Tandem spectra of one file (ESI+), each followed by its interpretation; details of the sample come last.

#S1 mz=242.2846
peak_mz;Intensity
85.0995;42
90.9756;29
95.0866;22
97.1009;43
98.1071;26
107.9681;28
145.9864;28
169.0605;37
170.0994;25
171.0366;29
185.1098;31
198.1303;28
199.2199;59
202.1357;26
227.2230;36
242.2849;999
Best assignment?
Tentative composition C16H36N+. Retention time: 14.6 min.

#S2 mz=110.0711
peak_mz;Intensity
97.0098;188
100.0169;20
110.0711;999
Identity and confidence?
Composition C5H8N3+; not identified further. A better scan would help confirm this. Retention time: 14.6 min.

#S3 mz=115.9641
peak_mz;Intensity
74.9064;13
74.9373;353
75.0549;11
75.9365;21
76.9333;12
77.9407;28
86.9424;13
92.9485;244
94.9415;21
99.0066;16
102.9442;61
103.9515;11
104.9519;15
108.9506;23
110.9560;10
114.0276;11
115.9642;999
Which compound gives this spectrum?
Likely inorganic or metal-containing ion. Retention time: 14.7 min.

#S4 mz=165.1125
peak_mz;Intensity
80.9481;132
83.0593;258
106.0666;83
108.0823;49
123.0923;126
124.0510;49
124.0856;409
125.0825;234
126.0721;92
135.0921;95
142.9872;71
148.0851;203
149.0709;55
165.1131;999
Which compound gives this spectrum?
The ion at 83.0593 would be the monomer if this is a proton-bound dimer. Losses from the precursor: NH3 to 148.0851. Low-mass fragments fit 135.0921 C8H11N2+, 123.0923 C7H11N2+. No confident formula. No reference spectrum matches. Retention time: 14.5 min.

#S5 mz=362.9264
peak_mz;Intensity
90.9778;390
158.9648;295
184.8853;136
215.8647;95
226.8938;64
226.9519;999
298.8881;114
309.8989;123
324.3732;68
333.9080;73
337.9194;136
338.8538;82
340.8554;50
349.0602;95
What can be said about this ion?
Likely inorganic or metal-containing ion. Retention time: 14.6 min.

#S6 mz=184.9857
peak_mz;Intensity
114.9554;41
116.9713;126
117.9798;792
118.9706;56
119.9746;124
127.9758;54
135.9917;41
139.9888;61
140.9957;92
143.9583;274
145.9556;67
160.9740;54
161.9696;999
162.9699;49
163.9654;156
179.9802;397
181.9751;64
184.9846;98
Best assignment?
Likely inorganic or metal-containing ion. Retention time: 14.7 min.

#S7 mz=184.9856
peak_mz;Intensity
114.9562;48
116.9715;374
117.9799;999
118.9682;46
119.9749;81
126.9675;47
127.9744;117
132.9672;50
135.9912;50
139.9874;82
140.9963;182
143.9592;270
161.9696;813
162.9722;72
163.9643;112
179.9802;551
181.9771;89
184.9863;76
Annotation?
Likely inorganic or metal-containing ion. Retention time: 14.6 min.

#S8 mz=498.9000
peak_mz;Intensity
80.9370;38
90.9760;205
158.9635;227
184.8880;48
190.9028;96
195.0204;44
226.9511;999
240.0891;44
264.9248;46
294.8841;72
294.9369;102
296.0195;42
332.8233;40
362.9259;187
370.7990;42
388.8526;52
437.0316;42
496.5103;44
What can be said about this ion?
Likely inorganic or metal-containing ion. Retention time: 14.5 min.

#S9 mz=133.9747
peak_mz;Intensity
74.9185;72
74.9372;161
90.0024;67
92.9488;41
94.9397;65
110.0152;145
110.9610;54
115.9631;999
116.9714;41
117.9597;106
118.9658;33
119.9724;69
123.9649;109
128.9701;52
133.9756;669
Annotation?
Likely inorganic or metal-containing ion. Retention time: 14.7 min.

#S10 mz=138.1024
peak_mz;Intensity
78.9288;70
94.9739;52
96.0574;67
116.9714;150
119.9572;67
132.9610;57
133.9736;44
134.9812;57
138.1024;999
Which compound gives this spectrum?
Tentative composition C7H12N3+. Retention time: 14.6 min.

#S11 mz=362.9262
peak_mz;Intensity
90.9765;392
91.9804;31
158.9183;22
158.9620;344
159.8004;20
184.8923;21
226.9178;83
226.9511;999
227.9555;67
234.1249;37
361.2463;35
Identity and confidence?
Likely inorganic or metal-containing ion. Retention time: 14.6 min.

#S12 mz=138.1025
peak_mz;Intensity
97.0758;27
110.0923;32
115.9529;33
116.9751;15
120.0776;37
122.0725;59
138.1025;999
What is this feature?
Tentative composition C7H12N3+. Retention time: 14.6 min.

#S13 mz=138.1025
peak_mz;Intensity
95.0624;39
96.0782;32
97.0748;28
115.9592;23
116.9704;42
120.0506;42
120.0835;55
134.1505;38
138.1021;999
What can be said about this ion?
Tentative composition C7H12N3+. Retention time: 14.6 min.

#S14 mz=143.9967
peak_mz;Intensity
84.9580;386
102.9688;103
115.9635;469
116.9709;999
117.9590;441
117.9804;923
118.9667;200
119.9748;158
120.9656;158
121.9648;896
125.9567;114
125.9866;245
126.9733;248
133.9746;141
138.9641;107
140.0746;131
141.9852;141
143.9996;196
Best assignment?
Likely inorganic or metal-containing ion. Retention time: 14.7 min.

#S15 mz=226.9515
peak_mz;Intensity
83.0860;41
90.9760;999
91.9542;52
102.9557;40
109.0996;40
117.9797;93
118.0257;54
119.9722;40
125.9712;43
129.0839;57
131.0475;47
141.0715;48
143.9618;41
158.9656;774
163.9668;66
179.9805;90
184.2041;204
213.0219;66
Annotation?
Likely inorganic or metal-containing ion. Retention time: 14.6 min.

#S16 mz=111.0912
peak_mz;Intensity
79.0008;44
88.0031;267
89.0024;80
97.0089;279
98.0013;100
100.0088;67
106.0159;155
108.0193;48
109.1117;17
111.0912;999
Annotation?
Tentative composition C6H11N2+. A better scan would help confirm this. Retention time: 14.6 min.

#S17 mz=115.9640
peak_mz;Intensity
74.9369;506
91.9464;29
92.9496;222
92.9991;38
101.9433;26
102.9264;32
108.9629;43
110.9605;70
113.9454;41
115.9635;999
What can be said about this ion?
Likely inorganic or metal-containing ion. Retention time: 14.7 min.

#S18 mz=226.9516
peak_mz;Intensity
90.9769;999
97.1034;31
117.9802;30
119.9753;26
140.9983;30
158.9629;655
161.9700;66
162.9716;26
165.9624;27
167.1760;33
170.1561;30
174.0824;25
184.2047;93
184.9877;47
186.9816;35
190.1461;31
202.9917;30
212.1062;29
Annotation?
Likely inorganic or metal-containing ion. Retention time: 14.6 min.

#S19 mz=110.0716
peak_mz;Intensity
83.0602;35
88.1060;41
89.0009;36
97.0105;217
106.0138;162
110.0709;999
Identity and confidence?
Composition C5H8N3+; not identified further. A better scan would help confirm this. Retention time: 14.5 min.

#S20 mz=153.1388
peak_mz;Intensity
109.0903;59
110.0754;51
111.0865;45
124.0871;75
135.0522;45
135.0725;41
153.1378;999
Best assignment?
Tentative composition C9H17N2+. A better scan would help confirm this. Retention time: 14.5 min.

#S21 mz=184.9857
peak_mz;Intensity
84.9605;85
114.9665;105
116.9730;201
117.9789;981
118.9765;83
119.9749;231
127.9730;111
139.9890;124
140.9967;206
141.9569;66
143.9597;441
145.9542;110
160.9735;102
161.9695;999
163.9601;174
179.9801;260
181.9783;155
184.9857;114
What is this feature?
Likely inorganic or metal-containing ion. Retention time: 14.7 min.

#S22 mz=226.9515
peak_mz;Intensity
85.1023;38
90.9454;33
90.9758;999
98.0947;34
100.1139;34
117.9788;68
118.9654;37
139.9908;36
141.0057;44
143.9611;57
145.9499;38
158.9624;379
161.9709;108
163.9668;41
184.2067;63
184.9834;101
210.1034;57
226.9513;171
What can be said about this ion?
Likely inorganic or metal-containing ion. Retention time: 14.6 min.

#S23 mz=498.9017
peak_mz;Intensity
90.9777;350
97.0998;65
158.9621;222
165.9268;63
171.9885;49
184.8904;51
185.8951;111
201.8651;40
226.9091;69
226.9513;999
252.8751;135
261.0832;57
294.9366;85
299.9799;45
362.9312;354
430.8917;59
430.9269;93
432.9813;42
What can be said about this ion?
Likely inorganic or metal-containing ion. Retention time: 14.5 min.

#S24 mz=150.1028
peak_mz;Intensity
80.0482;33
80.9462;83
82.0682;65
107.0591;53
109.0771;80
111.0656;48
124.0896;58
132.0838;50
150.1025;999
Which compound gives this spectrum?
Tentative composition C8H12N3+. Retention time: 14.5 min.

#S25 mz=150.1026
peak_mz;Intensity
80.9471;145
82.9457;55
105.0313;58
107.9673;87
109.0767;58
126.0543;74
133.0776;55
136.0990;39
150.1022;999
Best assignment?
Tentative composition C8H12N3+. Retention time: 14.5 min.

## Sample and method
Source: Citrus sinensis
Instrument: maXis 4G
Study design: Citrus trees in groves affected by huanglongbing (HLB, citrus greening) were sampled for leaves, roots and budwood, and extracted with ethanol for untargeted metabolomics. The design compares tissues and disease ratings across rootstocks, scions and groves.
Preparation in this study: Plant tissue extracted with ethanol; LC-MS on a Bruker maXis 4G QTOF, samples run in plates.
Run details: hlb disease rating: 3; health: Sick; genotype: rootstock: Swingle; strain: Hamlin; material: Leaf
Dataset: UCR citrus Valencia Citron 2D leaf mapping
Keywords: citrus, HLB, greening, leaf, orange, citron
